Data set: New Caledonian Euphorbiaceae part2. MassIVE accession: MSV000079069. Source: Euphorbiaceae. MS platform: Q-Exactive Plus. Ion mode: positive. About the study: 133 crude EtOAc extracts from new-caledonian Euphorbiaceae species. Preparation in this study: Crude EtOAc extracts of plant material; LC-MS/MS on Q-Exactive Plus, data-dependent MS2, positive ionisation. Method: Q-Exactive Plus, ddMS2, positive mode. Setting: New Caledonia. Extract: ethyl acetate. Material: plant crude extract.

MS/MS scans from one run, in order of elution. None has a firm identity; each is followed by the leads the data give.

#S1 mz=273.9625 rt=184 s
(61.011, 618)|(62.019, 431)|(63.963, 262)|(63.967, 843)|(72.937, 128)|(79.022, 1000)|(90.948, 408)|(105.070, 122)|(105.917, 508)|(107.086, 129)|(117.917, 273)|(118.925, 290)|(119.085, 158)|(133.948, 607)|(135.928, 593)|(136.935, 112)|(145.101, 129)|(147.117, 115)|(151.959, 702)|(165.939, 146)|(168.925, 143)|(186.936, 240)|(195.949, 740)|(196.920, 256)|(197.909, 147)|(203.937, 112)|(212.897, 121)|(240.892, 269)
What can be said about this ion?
Likely inorganic or metal-containing ion.

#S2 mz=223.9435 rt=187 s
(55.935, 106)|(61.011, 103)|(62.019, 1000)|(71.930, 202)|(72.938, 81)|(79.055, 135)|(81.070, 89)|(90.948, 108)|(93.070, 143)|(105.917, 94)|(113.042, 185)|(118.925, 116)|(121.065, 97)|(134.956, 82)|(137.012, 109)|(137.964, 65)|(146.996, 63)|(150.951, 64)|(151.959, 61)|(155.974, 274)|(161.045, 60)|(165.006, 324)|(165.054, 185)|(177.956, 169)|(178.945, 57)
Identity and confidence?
Likely inorganic or metal-containing ion. This scan alone may not settle the call.

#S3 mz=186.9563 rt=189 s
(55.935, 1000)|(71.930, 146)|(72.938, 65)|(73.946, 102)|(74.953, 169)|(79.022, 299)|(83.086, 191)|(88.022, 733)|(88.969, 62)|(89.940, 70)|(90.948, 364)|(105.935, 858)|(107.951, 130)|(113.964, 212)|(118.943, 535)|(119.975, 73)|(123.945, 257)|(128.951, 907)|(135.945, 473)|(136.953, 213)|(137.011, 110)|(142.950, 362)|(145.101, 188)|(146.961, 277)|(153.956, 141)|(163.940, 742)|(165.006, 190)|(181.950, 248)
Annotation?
Likely inorganic or metal-containing ion.

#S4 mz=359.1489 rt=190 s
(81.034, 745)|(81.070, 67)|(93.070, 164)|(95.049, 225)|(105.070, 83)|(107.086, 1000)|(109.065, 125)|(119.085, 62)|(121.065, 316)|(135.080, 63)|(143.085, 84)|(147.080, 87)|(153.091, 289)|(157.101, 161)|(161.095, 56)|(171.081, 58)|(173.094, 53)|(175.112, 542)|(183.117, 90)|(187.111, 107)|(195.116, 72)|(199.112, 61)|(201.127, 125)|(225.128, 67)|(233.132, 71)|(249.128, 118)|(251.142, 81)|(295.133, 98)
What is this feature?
Small ions: 157.101 C12H13+, 143.085 C11H11+, 121.065 C8H9O+, 109.065 C7H9O+, 107.086 C8H11+, 95.049 C6H7O+, 93.070 C7H9+, 81.034 C5H5O+. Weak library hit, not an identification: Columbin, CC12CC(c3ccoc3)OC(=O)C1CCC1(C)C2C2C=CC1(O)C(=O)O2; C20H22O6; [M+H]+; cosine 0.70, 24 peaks.

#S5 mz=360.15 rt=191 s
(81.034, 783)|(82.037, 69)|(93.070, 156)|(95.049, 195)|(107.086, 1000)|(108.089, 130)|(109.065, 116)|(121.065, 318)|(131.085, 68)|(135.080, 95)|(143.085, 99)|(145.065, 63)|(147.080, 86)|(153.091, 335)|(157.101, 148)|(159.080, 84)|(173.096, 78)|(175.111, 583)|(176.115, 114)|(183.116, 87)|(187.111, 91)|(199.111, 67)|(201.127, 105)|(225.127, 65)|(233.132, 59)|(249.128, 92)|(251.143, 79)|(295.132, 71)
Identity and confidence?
Small ions: 157.101 C12H13+, 143.085 C11H11+, 121.065 C8H9O+, 109.065 C7H9O+, 107.086 C8H11+, 95.049 C6H7O+, 93.070 C7H9+, 81.034 C5H5O+.

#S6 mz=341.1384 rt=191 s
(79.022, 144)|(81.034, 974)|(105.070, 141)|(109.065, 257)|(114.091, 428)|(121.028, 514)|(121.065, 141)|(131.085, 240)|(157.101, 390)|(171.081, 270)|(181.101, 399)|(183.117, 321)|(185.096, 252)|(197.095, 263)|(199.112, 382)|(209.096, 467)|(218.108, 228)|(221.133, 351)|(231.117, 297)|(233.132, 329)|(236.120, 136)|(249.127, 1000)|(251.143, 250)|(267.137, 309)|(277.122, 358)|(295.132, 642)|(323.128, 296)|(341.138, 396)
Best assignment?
Small ions: 157.101 C12H13+, 131.085 C10H11+, 121.065 C8H9O+, 114.091 C6H12NO+, 109.065 C7H9O+, 105.070 C8H9+, 81.034 C5H5O+.

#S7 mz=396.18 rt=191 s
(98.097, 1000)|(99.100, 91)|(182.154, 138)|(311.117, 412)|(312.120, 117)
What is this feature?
Small ions: 98.097 C6H12N+.

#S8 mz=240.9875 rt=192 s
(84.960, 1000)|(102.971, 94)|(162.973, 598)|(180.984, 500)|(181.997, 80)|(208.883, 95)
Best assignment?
Likely inorganic or metal-containing ion.

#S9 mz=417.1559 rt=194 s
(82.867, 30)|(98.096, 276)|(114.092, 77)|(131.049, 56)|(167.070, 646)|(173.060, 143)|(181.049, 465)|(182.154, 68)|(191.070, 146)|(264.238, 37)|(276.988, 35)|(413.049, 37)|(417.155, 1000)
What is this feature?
Small ions: 114.092 C6H12NO+, 98.096 C6H12N+.

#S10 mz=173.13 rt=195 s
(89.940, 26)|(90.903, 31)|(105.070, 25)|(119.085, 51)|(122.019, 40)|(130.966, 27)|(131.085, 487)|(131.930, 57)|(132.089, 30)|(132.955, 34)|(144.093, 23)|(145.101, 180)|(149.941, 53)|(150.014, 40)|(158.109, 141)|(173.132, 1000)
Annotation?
No annotation.

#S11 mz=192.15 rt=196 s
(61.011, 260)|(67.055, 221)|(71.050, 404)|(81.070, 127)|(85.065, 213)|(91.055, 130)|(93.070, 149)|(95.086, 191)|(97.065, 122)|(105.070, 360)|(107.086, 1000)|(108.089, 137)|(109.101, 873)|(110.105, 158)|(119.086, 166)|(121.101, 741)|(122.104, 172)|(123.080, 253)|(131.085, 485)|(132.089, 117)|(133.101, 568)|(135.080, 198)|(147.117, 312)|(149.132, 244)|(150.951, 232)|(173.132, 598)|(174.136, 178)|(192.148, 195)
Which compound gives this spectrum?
Small ions: 149.132 C11H17+, 147.117 C11H15+, 133.101 C10H13+, 131.085 C10H11+, 123.080 C8H11O+, 109.101 C8H13+, 107.086 C8H11+, 105.070 C8H9+.

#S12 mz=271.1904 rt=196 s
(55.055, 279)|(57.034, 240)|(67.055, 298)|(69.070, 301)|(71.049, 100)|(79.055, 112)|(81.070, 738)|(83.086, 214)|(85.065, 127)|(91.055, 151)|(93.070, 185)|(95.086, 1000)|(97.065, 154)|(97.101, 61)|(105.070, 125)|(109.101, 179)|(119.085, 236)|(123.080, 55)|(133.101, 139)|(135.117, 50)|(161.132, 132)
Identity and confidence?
Small ions: 109.101 C8H13+, 95.086 C7H11+, 93.070 C7H9+, 83.086 C6H11+, 81.070 C6H9+, 69.070 C5H9+, 67.055 C5H7+, 55.055 C4H7+.

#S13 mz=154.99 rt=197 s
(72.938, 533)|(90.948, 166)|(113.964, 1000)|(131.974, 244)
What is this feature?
Likely inorganic or metal-containing ion.

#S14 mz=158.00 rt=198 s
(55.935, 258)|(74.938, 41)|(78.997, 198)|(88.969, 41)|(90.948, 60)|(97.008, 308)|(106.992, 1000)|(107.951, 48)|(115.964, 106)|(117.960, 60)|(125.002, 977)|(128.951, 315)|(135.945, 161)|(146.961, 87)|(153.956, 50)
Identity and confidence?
Likely inorganic or metal-containing ion.

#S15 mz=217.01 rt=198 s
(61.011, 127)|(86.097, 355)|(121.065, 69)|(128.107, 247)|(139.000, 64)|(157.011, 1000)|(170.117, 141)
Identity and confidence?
Not annotated.

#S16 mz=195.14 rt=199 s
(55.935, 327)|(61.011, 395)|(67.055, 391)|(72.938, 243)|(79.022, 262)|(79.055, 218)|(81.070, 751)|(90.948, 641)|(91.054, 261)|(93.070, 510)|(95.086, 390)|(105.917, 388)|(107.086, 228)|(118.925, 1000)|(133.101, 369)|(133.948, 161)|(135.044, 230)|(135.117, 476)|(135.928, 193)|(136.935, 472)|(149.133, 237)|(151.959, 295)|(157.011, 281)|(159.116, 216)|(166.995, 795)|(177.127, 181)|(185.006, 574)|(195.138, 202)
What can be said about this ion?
Small ions: 149.133 C11H17+, 107.086 C8H11+, 95.086 C7H11+, 93.070 C7H9+, 91.054 C7H7+, 81.070 C6H9+, 79.055 C6H7+, 67.055 C5H7+. Often a marker: 91.054 (benzyl or tropylium); isomers are possible.

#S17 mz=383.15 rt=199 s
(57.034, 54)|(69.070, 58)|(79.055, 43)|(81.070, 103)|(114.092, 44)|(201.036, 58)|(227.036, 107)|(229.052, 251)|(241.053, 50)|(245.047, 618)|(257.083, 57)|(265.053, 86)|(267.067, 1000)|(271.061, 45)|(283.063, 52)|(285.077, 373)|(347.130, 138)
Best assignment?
Small ions: 81.070 C6H9+, 69.070 C5H9+.

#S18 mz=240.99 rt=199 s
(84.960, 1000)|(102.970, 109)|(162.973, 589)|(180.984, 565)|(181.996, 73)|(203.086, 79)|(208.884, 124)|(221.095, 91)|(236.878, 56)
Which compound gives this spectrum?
Likely inorganic or metal-containing ion.

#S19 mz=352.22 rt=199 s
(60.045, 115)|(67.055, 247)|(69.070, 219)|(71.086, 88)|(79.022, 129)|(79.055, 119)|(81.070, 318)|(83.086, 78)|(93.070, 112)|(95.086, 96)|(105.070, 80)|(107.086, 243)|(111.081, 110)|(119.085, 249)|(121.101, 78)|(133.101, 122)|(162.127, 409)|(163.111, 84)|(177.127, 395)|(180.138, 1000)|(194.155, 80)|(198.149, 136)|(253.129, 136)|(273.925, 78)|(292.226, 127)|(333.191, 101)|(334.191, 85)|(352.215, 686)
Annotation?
Best ion formula, uncertain: C20H31O5+. What was isolated is the M+1 isotope of that ion.
